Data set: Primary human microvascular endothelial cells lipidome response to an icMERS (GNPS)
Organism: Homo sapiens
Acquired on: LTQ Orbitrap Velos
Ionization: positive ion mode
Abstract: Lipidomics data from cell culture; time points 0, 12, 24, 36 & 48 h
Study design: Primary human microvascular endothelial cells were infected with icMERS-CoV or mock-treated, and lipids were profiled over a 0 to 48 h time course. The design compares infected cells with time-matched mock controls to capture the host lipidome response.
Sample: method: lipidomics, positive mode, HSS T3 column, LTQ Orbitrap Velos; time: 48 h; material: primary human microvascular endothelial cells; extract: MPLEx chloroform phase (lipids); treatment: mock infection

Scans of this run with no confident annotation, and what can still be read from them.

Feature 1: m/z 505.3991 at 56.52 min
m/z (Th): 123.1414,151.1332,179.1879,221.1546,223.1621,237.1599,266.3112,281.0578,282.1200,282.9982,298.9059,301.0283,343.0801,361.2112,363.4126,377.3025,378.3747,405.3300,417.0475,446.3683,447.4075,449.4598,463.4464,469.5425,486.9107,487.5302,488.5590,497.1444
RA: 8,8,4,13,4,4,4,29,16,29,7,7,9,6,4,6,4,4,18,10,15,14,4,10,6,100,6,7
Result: Reads as siloxane background ion. A better scan would help confirm this. Confidence 0.93.

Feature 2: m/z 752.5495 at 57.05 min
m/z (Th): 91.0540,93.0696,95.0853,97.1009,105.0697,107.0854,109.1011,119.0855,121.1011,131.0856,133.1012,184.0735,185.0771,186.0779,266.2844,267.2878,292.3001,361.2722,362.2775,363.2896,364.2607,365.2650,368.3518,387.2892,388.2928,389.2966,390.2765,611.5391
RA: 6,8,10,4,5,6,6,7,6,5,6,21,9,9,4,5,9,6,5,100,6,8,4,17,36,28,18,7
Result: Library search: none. Formula: undetermined. Low-mass fragments fit 133.1012 C10H13+, 121.1011 C9H13+, 119.0855 C9H11+, 109.1011 C8H13+, 107.0854 C8H11+, 95.0853 C7H11+, 93.0696 C7H9+, 91.0540 C7H7+.

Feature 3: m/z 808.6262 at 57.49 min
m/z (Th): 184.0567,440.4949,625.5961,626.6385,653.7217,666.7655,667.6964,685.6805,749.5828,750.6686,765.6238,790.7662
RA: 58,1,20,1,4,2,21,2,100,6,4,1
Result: Tentative composition C47H87NO7P+. A better scan would help confirm this. Confidence 0.64.
Peak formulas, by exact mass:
749.5828 C45H82O6P+ (loss of C2H5NO)

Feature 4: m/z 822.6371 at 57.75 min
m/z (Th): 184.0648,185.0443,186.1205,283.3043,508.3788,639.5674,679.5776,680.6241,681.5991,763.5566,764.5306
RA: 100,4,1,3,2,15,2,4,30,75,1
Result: Tentative composition C48H89NO7P+. A better scan would help confirm this. Confidence 0.77.
Peak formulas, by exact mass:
639.5674 C43H75O3+

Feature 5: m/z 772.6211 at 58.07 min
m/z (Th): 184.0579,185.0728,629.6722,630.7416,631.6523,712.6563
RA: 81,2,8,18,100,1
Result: Tentative composition C44H87NO7P+. A better scan would help confirm this.

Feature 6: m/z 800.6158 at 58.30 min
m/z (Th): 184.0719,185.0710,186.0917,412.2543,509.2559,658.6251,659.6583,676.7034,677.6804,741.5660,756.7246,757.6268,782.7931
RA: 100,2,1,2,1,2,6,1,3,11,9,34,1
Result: Composition C45H87NO8P+; not identified further. A better scan would help confirm this.

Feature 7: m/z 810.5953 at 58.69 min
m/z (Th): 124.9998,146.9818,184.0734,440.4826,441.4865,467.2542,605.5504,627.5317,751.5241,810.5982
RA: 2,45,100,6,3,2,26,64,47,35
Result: Tentative composition C44H86NNaO8P+. A better scan would help confirm this. Confidence 0.88.
Peak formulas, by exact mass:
810.5982 C44H86NNaO8P+ (precursor)
751.5241 C41H77NaO8P+ (loss of C3H9N)
440.4826 C29H62NO+
146.9818 C2H5NaO4P+

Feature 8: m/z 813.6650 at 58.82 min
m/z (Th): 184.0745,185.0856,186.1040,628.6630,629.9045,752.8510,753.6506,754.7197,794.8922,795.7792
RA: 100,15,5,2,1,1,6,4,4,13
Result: Tentative composition C47H92N2O6P+. The selected precursor is its M+2 isotope peak.

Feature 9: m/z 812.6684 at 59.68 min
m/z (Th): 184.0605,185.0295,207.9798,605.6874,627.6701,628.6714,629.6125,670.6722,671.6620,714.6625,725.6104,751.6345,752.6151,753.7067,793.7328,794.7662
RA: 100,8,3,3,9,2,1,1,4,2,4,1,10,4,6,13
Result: Tentative composition C47H92N2O6P+. The selected precursor is its M+1 isotope peak.

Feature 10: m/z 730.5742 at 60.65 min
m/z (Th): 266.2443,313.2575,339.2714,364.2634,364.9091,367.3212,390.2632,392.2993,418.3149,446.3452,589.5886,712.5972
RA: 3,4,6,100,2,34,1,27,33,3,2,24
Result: Tentative composition C41H81NO7P+. Likely class: Glycerophospholipids. Confidence 0.86.
Peak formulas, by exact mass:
367.3212 C23H43O3+

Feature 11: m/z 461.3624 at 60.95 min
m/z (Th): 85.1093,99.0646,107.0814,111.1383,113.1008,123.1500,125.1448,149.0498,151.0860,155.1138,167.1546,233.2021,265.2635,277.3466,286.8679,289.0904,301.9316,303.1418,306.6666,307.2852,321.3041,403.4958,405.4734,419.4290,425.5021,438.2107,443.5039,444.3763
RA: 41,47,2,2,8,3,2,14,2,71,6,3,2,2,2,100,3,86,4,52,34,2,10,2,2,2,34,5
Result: Composition C29H49O4+; not identified further. A better scan would help confirm this. Some main peaks are unassigned, so the spectrum may be mixed.

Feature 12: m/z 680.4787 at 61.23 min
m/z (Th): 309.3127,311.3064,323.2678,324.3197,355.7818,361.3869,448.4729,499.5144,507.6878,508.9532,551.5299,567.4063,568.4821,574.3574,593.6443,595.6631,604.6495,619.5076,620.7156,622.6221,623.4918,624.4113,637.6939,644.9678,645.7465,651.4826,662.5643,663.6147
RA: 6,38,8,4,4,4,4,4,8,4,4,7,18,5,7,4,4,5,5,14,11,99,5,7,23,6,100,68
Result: Tentative composition C42H67NO4P+. Another ion of the same compound would help confirm this. Some main peaks are unassigned, so the spectrum may be mixed.

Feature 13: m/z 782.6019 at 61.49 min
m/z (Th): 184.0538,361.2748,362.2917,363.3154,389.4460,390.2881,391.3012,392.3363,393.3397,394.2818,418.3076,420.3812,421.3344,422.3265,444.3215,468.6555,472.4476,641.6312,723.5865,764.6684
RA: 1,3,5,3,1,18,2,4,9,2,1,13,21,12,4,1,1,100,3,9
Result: Composition C45H85NO7P+; not identified further. A better scan would help confirm this.

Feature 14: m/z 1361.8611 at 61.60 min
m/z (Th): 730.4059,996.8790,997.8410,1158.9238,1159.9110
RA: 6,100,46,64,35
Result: C68H126N2NaO23+; most likely C68H126N2O23 as [M+Na]+. No structure assigned. A better scan would help confirm this. Confidence 0.73.

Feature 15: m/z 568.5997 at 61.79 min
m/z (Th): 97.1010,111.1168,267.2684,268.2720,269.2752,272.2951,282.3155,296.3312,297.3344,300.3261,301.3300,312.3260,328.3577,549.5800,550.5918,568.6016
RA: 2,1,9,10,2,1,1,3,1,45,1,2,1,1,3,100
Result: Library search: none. Ranked ion formulas (unconfirmed): C37H78NO2+, score 0.81. Top candidate: [M+H]+ of C37H77NO2. Assuming C37H78NO2+: peaks explained: 550.5918 C37H76NO+, 312.3260 C20H42NO+, 300.3261 C19H42NO+, 296.3312 C20H42N+, 267.2684 C18H35O+.

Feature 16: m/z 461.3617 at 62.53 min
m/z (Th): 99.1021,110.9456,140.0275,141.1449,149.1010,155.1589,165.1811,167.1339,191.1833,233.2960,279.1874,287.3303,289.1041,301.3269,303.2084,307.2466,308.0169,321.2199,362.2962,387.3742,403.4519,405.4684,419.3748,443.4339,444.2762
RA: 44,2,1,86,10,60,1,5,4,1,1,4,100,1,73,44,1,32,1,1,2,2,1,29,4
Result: Composition C29H49O4+; not identified further. A better scan would help confirm this. Some main peaks are unassigned, so the spectrum may be mixed.

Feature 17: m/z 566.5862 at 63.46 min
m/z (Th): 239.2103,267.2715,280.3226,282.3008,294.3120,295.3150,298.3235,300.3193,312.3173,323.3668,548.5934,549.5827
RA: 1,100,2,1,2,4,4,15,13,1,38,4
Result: Tentative composition C37H76NO2+. A better scan would help confirm this. Some main peaks are unassigned, so the spectrum may be mixed.

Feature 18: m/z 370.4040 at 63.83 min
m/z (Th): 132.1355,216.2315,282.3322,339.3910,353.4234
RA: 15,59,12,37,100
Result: Tentative composition C24H52NO+.

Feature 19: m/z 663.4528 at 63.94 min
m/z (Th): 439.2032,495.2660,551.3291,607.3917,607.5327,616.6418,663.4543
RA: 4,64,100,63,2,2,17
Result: Likely Tris(2,4-di-tert-butylphenyl)phosphate, CC(C)(C)c1ccc(OP(=O)(Oc2ccc(C(C)(C)C)cc2C(C)(C)C)Oc2ccc(C(C)(C)C)cc2C(C)(C)C)c(C(C)(C)C)c1 or a close isomer (C42H63O4P, [M+H]+). Likely class: Organic phosphoric acids and derivatives. Confidence 0.75.
Peak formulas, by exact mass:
663.4543 C42H64O4P+ (precursor)
607.3917 C38H56O4P+ (loss of C4H8)
551.3291 C34H48O4P+
495.2660 C30H40O4P+
Structure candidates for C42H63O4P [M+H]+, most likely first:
Tris(2,4-di-tert-butylphenyl)phosphate, CC(C)(C)c1ccc(OP(=O)(Oc2ccc(C(C)(C)C)cc2C(C)(C)C)Oc2ccc(C(C)(C)C)cc2C(C)(C)C)c(C(C)(C)C)c1, p=40%
tris(3,5-ditert-butylphenyl) phosphate, CC(C)(C)c1cc(OP(=O)(Oc2cc(C(C)(C)C)cc(C(C)(C)C)c2)Oc2cc(C(C)(C)C)cc(C(C)(C)C)c2)cc(C(C)(C)C)c1, p=4%
none of these, p=56%
